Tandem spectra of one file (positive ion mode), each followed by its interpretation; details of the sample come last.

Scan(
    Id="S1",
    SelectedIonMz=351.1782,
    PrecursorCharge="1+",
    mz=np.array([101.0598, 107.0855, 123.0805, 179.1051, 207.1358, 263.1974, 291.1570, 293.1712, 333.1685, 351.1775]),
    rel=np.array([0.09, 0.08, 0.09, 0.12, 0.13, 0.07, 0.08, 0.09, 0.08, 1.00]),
    ion=["C5H9O2+", "C8H11+", "C8H11O+", "C9H16NaO2+", "C11H20NaO2+", "C15H28NaO2+ (C2O4 lost)", "C15H24NaO4+ (C2H4O2 lost)", "", "C17H26NaO5+ (H2O lost)", "precursor"]
)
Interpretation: Best ion formula, uncertain: C17H28NaO6+. It comes off at 7.4 min.

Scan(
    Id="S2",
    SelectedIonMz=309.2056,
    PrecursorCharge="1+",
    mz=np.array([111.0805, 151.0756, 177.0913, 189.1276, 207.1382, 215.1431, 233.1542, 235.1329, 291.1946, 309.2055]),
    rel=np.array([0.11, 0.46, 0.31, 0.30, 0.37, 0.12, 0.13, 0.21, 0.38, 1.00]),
    ion=["C7H11O+", "C9H11O2+", "C11H13O2+", "C13H17O+", "C13H19O2+", "C15H19O+ (C3H10O3 lost)", "C15H21O2+ (C3H8O2 lost)", "C14H19O3+ (C4H10O lost)", "C18H27O3+ (H2O lost)", "precursor"]
)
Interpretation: Best ion formula, uncertain: C18H29O4+. This scan alone may not settle the call. It comes off at 7.1 min.

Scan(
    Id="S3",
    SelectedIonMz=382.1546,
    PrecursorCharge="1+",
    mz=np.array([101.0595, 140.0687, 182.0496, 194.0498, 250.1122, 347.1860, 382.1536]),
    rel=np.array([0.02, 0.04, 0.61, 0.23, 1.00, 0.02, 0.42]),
    ion=["", "", "C6H8N5S+", "C7H8N5S+", "C11H16N5S+ (*n1cnc2c(NCC=C(C)C)nc(SC)nc21)", "", "precursor"]
)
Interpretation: [M+H]+ of C16H23N5O4S, probably CSc1nc(NCC=C(C)C)c2ncn(C3OC(CO)C(O)C3O)c2n1. Likely class: Purine nucleosides. It comes off at 7.3 min.
Possible structures for C16H23N5O4S [M+H]+ (probability): CSc1nc(NCC=C(C)C)c2ncn(C3OC(CO)C(O)C3O)c2n1: 77%; none of these: 23%

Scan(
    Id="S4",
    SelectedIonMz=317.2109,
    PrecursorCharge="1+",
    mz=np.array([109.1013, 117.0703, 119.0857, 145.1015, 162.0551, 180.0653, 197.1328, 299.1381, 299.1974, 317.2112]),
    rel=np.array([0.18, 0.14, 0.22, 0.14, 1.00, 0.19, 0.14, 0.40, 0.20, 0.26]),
    ion=["C8H13+", "C9H9+", "C9H11+", "C11H13+", "", "", "C15H17+", "", "", "precursor"]
)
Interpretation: The ion is C20H29O3+. It comes off at 7.6 min.

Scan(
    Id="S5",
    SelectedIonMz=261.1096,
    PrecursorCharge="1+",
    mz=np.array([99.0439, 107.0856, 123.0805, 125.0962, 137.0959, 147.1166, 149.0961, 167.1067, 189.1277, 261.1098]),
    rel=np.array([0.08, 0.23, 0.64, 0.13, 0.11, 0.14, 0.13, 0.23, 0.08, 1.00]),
    ion=["C5H7O2+", "C8H11+", "C8H11O+", "C8H13O+", "C9H13O+", "C11H15+", "C10H13O+", "C10H15O2+ (C3H3NaO2 lost)", "", "precursor"]
)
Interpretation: Ion C13H18NaO4+, likely [M+Na]+ of C13H18O4; structure open. It comes off at 7.2 min.

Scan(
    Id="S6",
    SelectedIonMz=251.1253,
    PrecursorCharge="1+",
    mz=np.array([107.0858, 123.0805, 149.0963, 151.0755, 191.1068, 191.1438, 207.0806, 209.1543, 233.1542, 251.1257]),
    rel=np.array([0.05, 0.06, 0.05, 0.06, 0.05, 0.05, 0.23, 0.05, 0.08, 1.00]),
    ion=["C8H11+", "C8H11O+", "C10H13O+", "C9H11O2+", "C12H15O2+ (H5NaO2 lost)", "", "", "", "", "precursor"]
)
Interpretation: The ion is C12H20NaO4+. This ion alone may not settle the call. It comes off at 7.5 min.

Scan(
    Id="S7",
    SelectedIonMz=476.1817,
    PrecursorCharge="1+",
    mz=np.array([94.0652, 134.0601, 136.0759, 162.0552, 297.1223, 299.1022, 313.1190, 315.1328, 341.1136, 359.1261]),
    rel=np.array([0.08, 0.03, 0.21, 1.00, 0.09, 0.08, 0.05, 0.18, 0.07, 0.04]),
    ion=["C6H8N+", "", "C8H10NO+", "C9H8NO2+", "", "C16H15N2O4+", "C17H17N2O4+", "", "C18H17N2O5+", ""]
)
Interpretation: Best ion formula, uncertain: C26H26N3O6+. It comes off at 7.3 min.

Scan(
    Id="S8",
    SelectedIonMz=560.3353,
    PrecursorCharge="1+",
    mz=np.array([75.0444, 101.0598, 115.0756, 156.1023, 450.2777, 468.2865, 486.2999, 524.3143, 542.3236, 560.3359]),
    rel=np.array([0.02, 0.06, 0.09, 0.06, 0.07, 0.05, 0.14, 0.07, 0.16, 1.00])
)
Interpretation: Mass differences fit H2O to 542.3236, 2 H2O to 524.3143. Tentative formulas, best first: C28H51NO8P+, score 0.80; C33H47NNaO5+, score 0.09; C30H46N3O7+, score 0.08. If right, neutral C28H50NO8P, [M+H]+. Assuming C28H51NO8P+: peaks explained: 542.3236 C28H49NO7P+, 524.3143 C28H47NO6P+, 486.2999 C25H45NO6P+, 468.2865 C25H43NO5P+, 450.2777 C25H41NO4P+, 156.1023 C8H14NO2+, 115.0756 C6H11O2+, 101.0598 C5H9O2+, 75.0444 C3H7O2+. It comes off at 7.8 min.

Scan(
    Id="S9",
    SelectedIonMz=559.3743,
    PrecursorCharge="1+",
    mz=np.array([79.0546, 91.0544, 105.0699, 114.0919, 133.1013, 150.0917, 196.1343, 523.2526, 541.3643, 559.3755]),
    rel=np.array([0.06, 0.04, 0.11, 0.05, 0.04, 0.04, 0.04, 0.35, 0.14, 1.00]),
    ion=["C6H7+", "C7H7+", "C8H9+", "C6H12NO+", "C10H13+", "C9H12NO+", "C11H18NO2+", "", "C32H49N2O5+ (H2O lost)", "precursor"]
)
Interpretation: Best ion formula, uncertain: C32H51N2O6+. Likely class: Steroids and steroid derivatives. This scan alone may not settle the call. It comes off at 7.6 min.

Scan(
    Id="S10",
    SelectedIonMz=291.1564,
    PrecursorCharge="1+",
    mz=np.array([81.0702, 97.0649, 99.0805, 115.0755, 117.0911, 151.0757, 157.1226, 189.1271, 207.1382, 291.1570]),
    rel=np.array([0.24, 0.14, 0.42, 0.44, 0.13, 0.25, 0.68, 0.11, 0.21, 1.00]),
    ion=["C6H9+", "C6H9O+", "C6H11O+", "C6H11O2+", "C6H13O2+", "C9H11O2+", "C9H17O2+", "C13H17O+", "C13H19O2+ (C2H5NaO2 lost)", "precursor"]
)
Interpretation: Ion C15H24NaO4+, likely [M+Na]+ of C15H24O4; structure open. It comes off at 7.4 min.

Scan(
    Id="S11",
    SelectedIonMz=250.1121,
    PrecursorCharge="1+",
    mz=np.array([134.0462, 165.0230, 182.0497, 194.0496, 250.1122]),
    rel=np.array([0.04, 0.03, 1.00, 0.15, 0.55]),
    ion=["", "", "C6H8N5S+ (C5H8 lost)", "C7H8N5S+ (C4H8 lost)", "precursor"]
)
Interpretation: [M+H]+ of C11H15N5S; best candidate, uncertain: N-(3-methylbut-2-enyl)-2-methylsulfanyl-7H-purin-6-amine, CSc1nc(NCC=C(C)C)c2[nH]cnc2n1. It comes off at 7.1 min.
Possible structures for C11H15N5S [M+H]+ (probability): N-(3-methylbut-2-enyl)-2-methylsulfanyl-7H-purin-6-amine, CSc1nc(NCC=C(C)C)c2[nH]cnc2n1: 61%; none of these: 39%

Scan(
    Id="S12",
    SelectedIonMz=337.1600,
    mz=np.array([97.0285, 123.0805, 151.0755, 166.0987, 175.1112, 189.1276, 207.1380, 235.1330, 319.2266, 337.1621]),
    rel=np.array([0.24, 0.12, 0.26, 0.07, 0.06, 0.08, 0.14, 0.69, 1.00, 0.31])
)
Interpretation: Fragments with one fitting formula: 123.0805 C8H11O+, 97.0285 C5H5O2+. It comes off at 7.5 min.

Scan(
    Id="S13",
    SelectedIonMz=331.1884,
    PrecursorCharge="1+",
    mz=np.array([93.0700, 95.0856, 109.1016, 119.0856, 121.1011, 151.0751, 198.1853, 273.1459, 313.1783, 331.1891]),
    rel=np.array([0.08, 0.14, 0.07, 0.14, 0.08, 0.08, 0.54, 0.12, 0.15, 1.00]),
    ion=["C7H9+", "C7H11+", "C8H13+", "C9H11+", "C9H13+", "C9H11O2+", "", "C15H22NaO3+ (C3H6O lost)", "C18H26NaO3+ (H2O lost)", "precursor"]
)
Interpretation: Best ion formula, uncertain: C18H28NaO4+. This scan alone may not settle the call. It comes off at 7.5 min.

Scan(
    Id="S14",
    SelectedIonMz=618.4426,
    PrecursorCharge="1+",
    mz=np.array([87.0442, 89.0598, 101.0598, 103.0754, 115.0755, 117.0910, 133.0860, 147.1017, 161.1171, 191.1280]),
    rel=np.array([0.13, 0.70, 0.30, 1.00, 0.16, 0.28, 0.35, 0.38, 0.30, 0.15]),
    ion=["C4H7O2+", "C4H9O2+", "C5H9O2+", "C5H11O2+", "C6H11O2+", "C6H13O2+", "C6H13O3+", "C7H15O3+", "C8H17O3+", "C9H19O4+"]
)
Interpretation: Ion C29H64NO12+, likely [M+NH4]+ of C29H60O12; structure open. Likely class: Organooxygen compounds. It comes off at 7.2 min.

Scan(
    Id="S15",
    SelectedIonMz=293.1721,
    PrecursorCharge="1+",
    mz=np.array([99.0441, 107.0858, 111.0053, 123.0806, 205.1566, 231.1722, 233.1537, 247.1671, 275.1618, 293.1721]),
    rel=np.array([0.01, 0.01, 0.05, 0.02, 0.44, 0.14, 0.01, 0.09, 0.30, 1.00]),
    ion=["", "", "C3H4NaO3+", "C8H11O+", "C12H22NaO+ (C3H4O3 lost)", "C14H24NaO+ (CH2O3 lost)", "", "C14H24NaO2+ (CH2O2 lost)", "C15H24NaO3+ (H2O lost)", "precursor"]
)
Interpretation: Ion C15H26NaO4+, likely [M+Na]+ of C15H26O4; structure open. It comes off at 7.8 min.

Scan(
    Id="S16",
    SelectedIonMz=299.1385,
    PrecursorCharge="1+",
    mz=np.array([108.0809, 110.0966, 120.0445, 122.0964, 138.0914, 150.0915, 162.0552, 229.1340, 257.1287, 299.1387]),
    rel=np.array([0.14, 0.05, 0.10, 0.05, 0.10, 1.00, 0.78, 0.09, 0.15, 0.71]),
    ion=["C7H10N+", "C7H12N+", "C7H6NO+", "C8H12N+", "C8H12NO+", "C9H12NO+", "C9H8NO2+", "C14H17N2O+ (C3H2O2 lost)", "C15H17N2O2+ (C2H2O lost)", "precursor"]
)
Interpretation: The ion is C17H19N2O3+. This scan alone may not settle the call. It comes off at 7.5 min.

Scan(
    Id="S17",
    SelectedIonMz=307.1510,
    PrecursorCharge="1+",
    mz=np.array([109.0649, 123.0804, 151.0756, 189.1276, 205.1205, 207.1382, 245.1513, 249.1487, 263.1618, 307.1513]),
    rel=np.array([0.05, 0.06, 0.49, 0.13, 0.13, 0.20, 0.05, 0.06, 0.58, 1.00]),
    ion=["C7H9O+", "C8H11O+", "C9H11O2+", "C13H17O+", "C11H18NaO2+", "C13H19O2+", "C14H22NaO2+ (CH2O3 lost)", "C15H21O3+ (H3NaO2 lost)", "C14H24NaO3+ (CO2 lost)", "precursor"]
)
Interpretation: Ion C15H24NaO5+, likely [M+Na]+ of C15H24O5; structure open. This scan alone may not settle the call. It comes off at 7.1 min.

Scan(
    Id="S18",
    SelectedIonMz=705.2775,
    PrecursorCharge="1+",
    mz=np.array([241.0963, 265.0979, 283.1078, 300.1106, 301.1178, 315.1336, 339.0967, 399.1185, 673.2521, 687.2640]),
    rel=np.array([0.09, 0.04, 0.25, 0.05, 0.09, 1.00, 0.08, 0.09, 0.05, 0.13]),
    ion=["", "C16H13N2O2+", "C16H15N2O3+", "", "C16H17N2O4+", "C17H19N2O4+", "C18H15N2O5+", "C20H19N2O7+", "C35H37N4O10+ (CH4O lost)", "C36H39N4O10+ (H2O lost)"]
)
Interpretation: Ion C36H41N4O11+, likely [M+H]+ of C36H40N4O11; structure open. It comes off at 7.4 min.

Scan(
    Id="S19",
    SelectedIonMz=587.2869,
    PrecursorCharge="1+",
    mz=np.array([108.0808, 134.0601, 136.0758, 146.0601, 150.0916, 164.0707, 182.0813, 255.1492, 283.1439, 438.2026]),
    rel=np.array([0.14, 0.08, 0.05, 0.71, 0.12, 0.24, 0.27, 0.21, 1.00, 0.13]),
    ion=["C7H10N+", "C8H8NO+", "C8H10NO+", "C9H8NO+", "C9H12NO+", "C9H10NO2+", "C9H12NO3+", "C16H19N2O+", "C17H19N2O2+", "C24H28N3O5+"]
)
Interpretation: Ion C33H39N4O6+, likely [M+H]+ of C33H38N4O6; structure open. Likely class: Tetrapyrroles and derivatives. It comes off at 7.6 min.
Possible structures for C33H38N4O6 [M+H]+ (probability): C=CC1=C(C)C(Cc2[nH]c(C3CC(=O)c4c3[nH]c(Cc3[nH]c(C=O)c(C)c3CCO)c4C)c(CCC(=O)O)c2C)NC1=O: 12%; none of these: 88%

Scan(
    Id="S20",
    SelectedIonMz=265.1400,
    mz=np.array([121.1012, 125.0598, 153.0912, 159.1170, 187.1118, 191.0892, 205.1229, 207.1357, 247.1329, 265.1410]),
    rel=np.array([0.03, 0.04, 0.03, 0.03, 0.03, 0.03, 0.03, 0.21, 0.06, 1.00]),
    ion=["C9H13+", "C7H9O2+", "C9H13O2+", "C12H15+", "C13H15O+ (H7NaO3 lost)", "", "C13H17O2+ (H5NaO2 lost)", "C11H20NaO2+ (C2H2O2 lost)", "", "precursor"]
)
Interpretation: Best ion formula, uncertain: C13H22NaO4+. This scan alone may not settle the call. It comes off at 7.3 min.

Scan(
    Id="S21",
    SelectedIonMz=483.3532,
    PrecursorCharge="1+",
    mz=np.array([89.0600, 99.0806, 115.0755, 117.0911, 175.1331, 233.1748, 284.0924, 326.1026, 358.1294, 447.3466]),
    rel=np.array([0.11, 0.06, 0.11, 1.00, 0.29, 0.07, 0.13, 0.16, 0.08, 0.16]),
    ion=["C4H9O2+", "C6H11O+", "C6H11O2+", "C6H13O2+", "C9H19O3+", "C12H25O4+", "", "", "", ""]
)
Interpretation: [M+H]+ of C24H50O9; best candidate, uncertain: PPG (8), CC(O)COC(C)COC(C)COC(C)COC(C)COC(C)COC(C)COC(C)CO. It comes off at 7.8 min.
Possible structures for C24H50O9 [M+H]+ (probability): PPG (8), CC(O)COC(C)COC(C)COC(C)COC(C)COC(C)COC(C)COC(C)CO: 60%; CC(O)COC(C)COC(C)COC(C)COCC(C)OCC(C)OCC(C)OCC(C)O: 6%; OCCCOCCCOCCCOCCCOCCCOCCCOCCCOCCCO: 6%; none of these: 28%

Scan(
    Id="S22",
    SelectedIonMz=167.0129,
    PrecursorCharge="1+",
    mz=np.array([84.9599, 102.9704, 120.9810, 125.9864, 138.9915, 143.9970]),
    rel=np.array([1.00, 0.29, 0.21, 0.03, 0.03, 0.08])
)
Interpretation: Likely inorganic or metal-containing ion. It comes off at 7.6 min.

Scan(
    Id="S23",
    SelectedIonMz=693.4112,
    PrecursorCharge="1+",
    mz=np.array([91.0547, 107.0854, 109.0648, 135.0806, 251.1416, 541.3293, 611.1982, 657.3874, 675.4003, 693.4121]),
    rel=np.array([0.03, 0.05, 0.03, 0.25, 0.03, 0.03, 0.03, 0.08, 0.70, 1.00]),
    ion=["C7H7+", "C8H11+", "", "C9H11O+", "", "", "", "", "C40H55N2O7+ (H2O lost)", "precursor"]
)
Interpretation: Best ion formula, uncertain: C40H57N2O8+. It comes off at 7.3 min.
Possible structures (probability): CNCCNCC1=CC2CC3(O)C4(CCCC15OC(=O)C=C5C24)CCC1C2(C=O)CCC(O)C4CC5C=CCC(C)C5CC(C(O)C13O)C42O as [M+H]+: 16%; COCCCOC1CCC2(C)C(C1)C(=O)C=C1C3(O)CCC4C(C)(O)C(O)C5OC6C(O)NC(CC6C5C)C(=O)N5CC5CC#CC12CCC43C as [M+H-H2O]+: 4%; none of these: 80%

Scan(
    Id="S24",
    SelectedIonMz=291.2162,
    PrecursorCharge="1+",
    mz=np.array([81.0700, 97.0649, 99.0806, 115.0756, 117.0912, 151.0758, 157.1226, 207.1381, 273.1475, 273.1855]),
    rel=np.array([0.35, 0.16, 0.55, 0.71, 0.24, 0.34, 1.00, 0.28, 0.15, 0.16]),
    ion=["C6H9+", "C6H9O+", "C6H11O+", "C6H11O2+", "C6H13O2+", "C9H11O2+", "C9H17O2+", "C13H19O2+ (C2H12O3 lost)", "", ""]
)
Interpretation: Ion C15H31O5+, likely [M+H]+ of C15H30O5; structure open. It comes off at 7.4 min.

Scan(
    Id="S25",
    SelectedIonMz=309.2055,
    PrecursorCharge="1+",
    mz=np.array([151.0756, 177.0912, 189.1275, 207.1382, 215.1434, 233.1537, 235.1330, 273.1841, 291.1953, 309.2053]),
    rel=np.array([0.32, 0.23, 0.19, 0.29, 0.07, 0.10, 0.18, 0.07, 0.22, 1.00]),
    ion=["C9H11O2+", "C11H13O2+", "C13H17O+", "C13H19O2+", "C15H19O+ (C3H10O3 lost)", "C15H21O2+ (C3H8O2 lost)", "C14H19O3+ (C4H10O lost)", "C18H25O2+ (2 H2O lost)", "C18H27O3+ (H2O lost)", "precursor"]
)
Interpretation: The ion is C18H29O4+. This scan alone may not settle the call. It comes off at 7.5 min.

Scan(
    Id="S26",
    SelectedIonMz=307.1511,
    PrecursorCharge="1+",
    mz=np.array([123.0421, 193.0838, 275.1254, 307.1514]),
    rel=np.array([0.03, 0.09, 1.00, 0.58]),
    ion=["", "C9H14NaO3+", "C14H20NaO4+ (CH4O lost)", "precursor"]
)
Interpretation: Ion C15H24NaO5+, likely [M+Na]+ of C15H24O5; structure open. This scan alone may not settle the call. It comes off at 7.6 min.
Possible structures for C15H24O5 [M+Na]+ (probability): Dihydroartemisinin, CC1CCC2C(C)C(O)OC3OC4(C)CCC1C32OO4: 30%; CC1CCC2C(C)C(O)OC3OCC4(C)CC1C32OO4: 16%; CC(C=O)C1CCC(C)C2CCC3(C)OOC12C(O)O3: 13%; CC1C(O)OC2OC3(C)CCC4(C)CCCC1C24OO3: 4%; CC1CCC2C(C)C(O)OC3OC4(C)OC32C1CC4O: 3%; none of these: 34%

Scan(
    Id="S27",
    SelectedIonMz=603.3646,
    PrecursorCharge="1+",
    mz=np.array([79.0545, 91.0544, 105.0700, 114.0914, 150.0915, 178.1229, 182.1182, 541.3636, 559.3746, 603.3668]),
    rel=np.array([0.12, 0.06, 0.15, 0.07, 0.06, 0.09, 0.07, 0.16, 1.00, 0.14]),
    ion=["C6H7+", "C7H7+", "C8H9+", "C6H12NO+", "C9H12NO+", "C11H16NO+", "C10H16NO2+", "C32H49N2O5+ (CH2O3 lost)", "C32H51N2O6+ (CO2 lost)", "precursor"]
)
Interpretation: Best ion formula, uncertain: C33H51N2O8+. This ion alone may not settle the call. It comes off at 7.4 min.

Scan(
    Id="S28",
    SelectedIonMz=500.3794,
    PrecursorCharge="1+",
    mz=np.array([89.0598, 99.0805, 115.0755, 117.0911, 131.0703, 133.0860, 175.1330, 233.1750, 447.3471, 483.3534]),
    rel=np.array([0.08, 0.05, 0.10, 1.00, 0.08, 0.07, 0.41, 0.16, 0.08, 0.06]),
    ion=["C4H9O2+ (*COC(C)CO)", "C6H11O+", "C6H11O2+", "C6H13O2+", "C6H11O3+", "C6H13O3+", "C9H19O3+", "C12H25O4+", "", "C24H51O9+ (NH3 lost)"]
)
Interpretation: [M+NH4]+ of C24H50O9, probably PPG (8), CC(O)COC(C)COC(C)COC(C)COC(C)COC(C)COC(C)COC(C)CO. Likely class: Organooxygen compounds. It comes off at 7.8 min.
Possible structures for C24H50O9 [M+NH4]+ (probability): PPG (8), CC(O)COC(C)COC(C)COC(C)COC(C)COC(C)COC(C)COC(C)CO: 76%; OCCCOCCCOCCCOCCCOCCCOCCCOCCCOCCCO: 5%; CC(O)COC(C)COC(C)COC(C)COCC(C)OCC(C)OCC(C)OCC(C)O: 4%; none of these: 15%

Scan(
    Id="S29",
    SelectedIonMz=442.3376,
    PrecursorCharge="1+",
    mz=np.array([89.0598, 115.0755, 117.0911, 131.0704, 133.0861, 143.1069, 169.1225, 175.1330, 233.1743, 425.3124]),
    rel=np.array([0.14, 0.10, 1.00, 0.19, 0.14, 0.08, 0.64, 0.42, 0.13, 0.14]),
    ion=["C4H9O2+ (*COC(C)CO)", "C6H11O2+", "C6H13O2+", "C6H11O3+", "C6H13O3+", "C8H15O2+", "C10H17O2+", "C9H19O3+", "C12H25O4+", "C21H45O8+ (NH3 lost)"]
)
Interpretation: [M+NH4]+ of C21H44O8, probably PPG (7), CC(O)COC(C)COC(C)COC(C)COC(C)COC(C)COC(C)CO. Likely class: Organooxygen compounds. It comes off at 7.1 min.
Possible structures for C21H44O8 [M+NH4]+ (probability): PPG (7), CC(O)COC(C)COC(C)COC(C)COC(C)COC(C)COC(C)CO: 71%; CC(O)COCC(C)OCC(C)OCC(C)OCC(C)OCC(C)OCC(C)O: 4%; none of these: 25%

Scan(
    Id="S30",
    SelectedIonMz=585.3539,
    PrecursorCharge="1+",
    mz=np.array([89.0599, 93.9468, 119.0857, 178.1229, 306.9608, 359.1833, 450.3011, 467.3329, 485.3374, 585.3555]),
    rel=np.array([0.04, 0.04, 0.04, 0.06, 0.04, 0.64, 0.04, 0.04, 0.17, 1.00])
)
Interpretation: Best ion formula, uncertain: C33H49N2O7+. This scan alone may not settle the call. It comes off at 7.4 min.

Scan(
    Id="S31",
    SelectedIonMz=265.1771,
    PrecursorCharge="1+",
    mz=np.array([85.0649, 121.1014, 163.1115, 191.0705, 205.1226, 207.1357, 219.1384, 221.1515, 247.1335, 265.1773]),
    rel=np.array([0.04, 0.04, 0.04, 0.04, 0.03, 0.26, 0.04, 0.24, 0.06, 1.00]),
    ion=["C5H9O+", "C9H13+", "C11H15O+", "", "", "C11H20NaO2+ (C3H6O lost)", "", "C12H22NaO2+ (C2H4O lost)", "", "precursor"]
)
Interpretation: Best ion formula, uncertain: C14H26NaO3+. It comes off at 7.3 min.

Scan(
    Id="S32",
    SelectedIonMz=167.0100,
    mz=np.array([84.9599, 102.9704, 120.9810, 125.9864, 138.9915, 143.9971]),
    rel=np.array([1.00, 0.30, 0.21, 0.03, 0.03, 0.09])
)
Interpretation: Reads as calcium adduct ion (CaC3H8N2O2Na+). It comes off at 7.5 min.

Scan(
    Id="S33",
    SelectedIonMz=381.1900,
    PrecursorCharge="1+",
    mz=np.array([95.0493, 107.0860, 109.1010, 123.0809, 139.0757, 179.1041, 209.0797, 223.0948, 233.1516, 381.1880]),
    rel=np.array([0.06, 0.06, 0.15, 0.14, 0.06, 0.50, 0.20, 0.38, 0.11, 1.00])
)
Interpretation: Fragments with one fitting formula: 139.0757 C8H11O2+, 123.0809 C8H11O+, 109.1010 C8H13+, 107.0860 C8H11+, 95.0493 C6H7O+. It comes off at 7.1 min.

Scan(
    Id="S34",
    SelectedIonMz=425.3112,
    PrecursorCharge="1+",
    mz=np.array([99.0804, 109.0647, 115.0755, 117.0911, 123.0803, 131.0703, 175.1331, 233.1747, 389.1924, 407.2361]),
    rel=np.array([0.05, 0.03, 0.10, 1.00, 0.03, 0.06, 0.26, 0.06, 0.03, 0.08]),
    ion=["C6H11O+", "", "C6H11O2+", "C6H13O2+", "", "C6H11O3+", "C9H19O3+", "C12H25O4+", "", ""]
)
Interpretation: [M+H]+ of C21H44O8; best candidate, uncertain: PPG (7), CC(O)COC(C)COC(C)COC(C)COC(C)COC(C)COC(C)CO. Likely class: Organooxygen compounds. It comes off at 7.0 min.
Possible structures for C21H44O8 [M+H]+ (probability): PPG (7), CC(O)COC(C)COC(C)COC(C)COC(C)COC(C)COC(C)CO: 67%; CC(O)COCC(C)OCC(C)OCC(C)OCC(C)OCC(C)OCC(C)O: 7%; OCCCOCCCOCCCOCCCOCCCOCCCOCCCO: 6%; none of these: 20%

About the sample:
Organism: Pseudo-nitzschia hasleana
Mass spectrometer: Q-Exactive
Preparation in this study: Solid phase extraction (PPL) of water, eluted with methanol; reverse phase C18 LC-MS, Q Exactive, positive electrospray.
Extract: filtered (DOM)
Material: culture dissolved organic matter
Dataset: Pseudonitzschia Metabolomes
Keywords: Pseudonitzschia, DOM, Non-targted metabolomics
